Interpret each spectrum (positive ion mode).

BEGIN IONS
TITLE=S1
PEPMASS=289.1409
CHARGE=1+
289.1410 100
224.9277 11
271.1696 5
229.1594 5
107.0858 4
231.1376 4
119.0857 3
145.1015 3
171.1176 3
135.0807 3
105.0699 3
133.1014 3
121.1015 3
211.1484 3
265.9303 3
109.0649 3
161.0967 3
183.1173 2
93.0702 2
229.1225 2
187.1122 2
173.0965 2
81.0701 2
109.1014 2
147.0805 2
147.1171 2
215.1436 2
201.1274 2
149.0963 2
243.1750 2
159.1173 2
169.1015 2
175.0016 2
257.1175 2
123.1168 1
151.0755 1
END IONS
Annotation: By mass alone: 145.1015 C11H13+, 135.0807 C9H11O+, 119.0857 C9H11+, 107.0858 C8H11+, 105.0699 C8H9+. Formula: undetermined. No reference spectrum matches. Elutes at 10.0 min.

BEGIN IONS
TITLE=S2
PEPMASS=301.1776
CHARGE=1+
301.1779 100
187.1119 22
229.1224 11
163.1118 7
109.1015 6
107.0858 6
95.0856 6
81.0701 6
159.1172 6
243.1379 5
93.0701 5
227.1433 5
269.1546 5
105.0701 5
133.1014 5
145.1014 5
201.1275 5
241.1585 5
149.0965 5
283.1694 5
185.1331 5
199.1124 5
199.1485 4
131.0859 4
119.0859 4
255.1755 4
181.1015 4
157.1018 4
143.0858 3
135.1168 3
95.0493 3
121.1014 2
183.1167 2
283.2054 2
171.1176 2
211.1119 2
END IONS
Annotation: By mass alone: 159.1172 C12H15+, 109.1015 C8H13+, 107.0858 C8H11+, 95.0856 C7H11+, 81.0701 C6H9+. Formula: undetermined. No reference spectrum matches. Elutes at 10.3 min.

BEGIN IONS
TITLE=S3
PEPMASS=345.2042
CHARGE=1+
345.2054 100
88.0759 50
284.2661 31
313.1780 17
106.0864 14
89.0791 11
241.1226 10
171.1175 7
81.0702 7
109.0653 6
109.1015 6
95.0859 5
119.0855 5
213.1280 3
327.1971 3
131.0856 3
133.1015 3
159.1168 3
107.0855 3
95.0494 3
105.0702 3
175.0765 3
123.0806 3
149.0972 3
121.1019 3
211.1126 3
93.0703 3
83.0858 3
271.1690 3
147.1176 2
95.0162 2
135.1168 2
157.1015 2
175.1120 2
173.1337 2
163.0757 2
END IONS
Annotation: By mass alone: 109.1015 C8H13+, 109.0653 C7H9O+, 106.0864 C4H12NO2+, 88.0759 C4H10NO+, 81.0702 C6H9+. Formula: undetermined. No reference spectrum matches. Elutes at 10.3 min.

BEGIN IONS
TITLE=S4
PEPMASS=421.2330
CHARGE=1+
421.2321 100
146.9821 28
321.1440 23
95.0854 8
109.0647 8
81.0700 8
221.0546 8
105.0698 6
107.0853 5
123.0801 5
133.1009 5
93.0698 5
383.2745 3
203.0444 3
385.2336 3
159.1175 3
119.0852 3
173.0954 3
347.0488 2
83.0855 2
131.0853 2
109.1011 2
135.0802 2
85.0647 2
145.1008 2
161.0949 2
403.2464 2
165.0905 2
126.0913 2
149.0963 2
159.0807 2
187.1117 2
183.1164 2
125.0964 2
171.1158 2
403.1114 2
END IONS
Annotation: By mass alone: 133.1009 C10H13+, 107.0853 C8H11+, 105.0698 C8H9+, 95.0854 C7H11+, 81.0700 C6H9+. Formula: undetermined. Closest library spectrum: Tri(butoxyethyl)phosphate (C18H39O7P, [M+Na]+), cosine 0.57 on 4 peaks; too weak to name it. Elutes at 10.5 min.

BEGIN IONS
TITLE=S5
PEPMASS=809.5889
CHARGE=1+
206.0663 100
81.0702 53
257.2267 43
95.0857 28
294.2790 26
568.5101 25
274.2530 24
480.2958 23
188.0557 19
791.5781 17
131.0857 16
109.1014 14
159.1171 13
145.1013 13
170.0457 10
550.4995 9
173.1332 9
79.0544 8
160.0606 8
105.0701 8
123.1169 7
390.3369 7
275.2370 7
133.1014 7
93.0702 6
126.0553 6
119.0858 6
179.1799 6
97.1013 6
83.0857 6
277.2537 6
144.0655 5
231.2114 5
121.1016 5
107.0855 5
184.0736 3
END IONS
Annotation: By mass alone: 159.1171 C12H15+, 131.0857 C10H11+, 109.1014 C8H13+, 95.0857 C7H11+, 81.0702 C6H9+. Formula: undetermined. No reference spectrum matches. Elutes at 10.5 min.

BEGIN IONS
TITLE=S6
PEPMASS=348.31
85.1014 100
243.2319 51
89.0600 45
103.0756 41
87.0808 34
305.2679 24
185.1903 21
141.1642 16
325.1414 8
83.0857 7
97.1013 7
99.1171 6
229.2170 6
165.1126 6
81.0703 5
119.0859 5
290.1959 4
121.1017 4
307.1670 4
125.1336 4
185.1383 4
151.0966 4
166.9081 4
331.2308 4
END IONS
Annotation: By mass alone: 141.1642 C10H21+, 103.0756 C5H11O2+, 89.0600 C4H9O2+, 87.0808 C5H11O+, 85.1014 C6H13+. Often a marker: 89.0600 (polyethylene glycol unit); isomers are possible. Formula: undetermined. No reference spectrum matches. Elutes at 10.6 min.

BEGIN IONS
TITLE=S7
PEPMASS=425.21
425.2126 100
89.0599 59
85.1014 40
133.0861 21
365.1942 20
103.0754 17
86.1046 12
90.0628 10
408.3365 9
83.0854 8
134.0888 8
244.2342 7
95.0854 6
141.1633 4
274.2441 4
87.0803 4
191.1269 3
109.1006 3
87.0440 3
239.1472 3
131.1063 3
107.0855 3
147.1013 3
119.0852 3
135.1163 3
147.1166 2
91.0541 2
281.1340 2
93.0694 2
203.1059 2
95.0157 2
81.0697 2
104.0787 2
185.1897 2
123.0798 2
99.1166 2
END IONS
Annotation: By mass alone: 141.1633 C10H21+, 95.0854 C7H11+, 89.0599 C4H9O2+, 85.1014 C6H13+, 83.0854 C6H11+. Often a marker: 89.0599 (polyethylene glycol unit); isomers are possible. Formula: undetermined. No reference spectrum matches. Elutes at 10.8 min.

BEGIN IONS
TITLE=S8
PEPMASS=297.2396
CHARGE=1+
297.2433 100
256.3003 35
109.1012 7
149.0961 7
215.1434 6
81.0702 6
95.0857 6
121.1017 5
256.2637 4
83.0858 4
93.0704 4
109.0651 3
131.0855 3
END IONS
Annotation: By mass alone: 95.0857 C7H11+, 93.0704 C7H9+, 83.0858 C6H11+, 81.0702 C6H9+. Formula: undetermined. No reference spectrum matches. Elutes at 10.9 min.

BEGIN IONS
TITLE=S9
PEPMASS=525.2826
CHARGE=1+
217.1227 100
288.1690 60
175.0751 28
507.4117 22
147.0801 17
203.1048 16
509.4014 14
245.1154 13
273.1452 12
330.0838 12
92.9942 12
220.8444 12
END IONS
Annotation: Formula: undetermined. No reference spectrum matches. Elutes at 11.0 min.

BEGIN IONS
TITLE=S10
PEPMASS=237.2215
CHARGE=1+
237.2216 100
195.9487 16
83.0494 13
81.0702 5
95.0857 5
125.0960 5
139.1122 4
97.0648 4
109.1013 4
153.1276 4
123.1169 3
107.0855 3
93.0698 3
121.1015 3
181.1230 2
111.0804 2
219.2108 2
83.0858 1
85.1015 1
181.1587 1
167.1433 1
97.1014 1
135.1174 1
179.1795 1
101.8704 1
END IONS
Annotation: By mass alone: 139.1122 C9H15O+, 109.1013 C8H13+, 95.0857 C7H11+, 83.0494 C5H7O+, 81.0702 C6H9+. Formula: undetermined. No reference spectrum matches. Elutes at 11.0 min.

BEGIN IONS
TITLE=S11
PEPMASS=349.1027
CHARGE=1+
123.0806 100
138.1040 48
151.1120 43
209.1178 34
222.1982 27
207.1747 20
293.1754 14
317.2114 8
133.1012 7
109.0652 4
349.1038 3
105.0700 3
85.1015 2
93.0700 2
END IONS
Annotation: By mass alone: 151.1120 C10H15O+, 133.1012 C10H13+. Formula: undetermined. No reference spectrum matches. Elutes at 11.1 min.

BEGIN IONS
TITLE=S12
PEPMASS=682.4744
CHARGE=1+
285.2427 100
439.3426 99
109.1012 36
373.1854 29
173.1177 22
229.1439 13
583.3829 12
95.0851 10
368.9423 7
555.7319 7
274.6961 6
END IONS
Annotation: By mass alone: 173.1177 C9H17O3+, 109.1012 C8H13+, 95.0851 C7H11+. Formula: undetermined. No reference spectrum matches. Elutes at 11.1 min.

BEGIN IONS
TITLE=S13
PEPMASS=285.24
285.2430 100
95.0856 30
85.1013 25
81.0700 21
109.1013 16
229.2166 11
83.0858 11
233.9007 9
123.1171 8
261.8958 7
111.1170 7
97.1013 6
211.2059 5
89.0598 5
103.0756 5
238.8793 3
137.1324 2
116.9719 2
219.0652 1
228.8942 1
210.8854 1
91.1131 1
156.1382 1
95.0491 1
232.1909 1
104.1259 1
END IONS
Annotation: By mass alone: 85.1013 C6H13+, 83.0858 C6H11+, 81.0700 C6H9+. Formula: undetermined. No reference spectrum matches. Elutes at 11.3 min.

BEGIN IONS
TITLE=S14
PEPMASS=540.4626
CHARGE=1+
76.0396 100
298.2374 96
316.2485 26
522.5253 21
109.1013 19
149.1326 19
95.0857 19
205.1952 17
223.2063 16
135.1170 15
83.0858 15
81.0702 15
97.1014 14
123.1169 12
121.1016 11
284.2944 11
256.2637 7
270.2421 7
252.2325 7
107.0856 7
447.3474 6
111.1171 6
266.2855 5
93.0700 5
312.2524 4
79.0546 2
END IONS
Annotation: By mass alone: 149.1326 C11H17+, 135.1170 C10H15+, 109.1013 C8H13+, 95.0857 C7H11+, 76.0396 C2H6NO2+. Formula: undetermined. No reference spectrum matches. Elutes at 11.8 min.

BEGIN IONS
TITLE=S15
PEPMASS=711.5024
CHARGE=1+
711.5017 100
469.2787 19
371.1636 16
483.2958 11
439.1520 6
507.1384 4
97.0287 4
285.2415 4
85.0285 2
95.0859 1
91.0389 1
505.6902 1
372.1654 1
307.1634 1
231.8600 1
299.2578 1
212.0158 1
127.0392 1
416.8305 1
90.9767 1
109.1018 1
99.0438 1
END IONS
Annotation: By mass alone: 127.0392 C6H7O3+, 97.0287 C5H5O2+, 95.0859 C7H11+, 91.0389 C3H7O3+, 85.0285 C4H5O2+. Formula: undetermined. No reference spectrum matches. Elutes at 11.8 min.

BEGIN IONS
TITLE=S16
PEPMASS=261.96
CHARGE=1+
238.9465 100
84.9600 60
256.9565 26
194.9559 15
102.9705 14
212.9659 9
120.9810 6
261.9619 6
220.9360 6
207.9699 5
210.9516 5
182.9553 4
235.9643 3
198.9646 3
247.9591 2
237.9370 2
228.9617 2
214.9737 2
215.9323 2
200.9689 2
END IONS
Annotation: Reads as inorganic or metal-containing ion. Elutes at 13.1 min.

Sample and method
Study organism: Pseudonitzschia
MS platform: Q-Exactive
Preparation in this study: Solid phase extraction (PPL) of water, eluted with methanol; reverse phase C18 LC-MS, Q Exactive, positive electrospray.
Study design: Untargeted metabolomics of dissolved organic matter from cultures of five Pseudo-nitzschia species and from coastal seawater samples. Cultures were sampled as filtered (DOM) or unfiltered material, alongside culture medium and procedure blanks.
Extract: unfiltered
Material: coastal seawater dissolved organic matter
Setting: coastal seawater site
Title: Pseudonitzschia Metabolomes
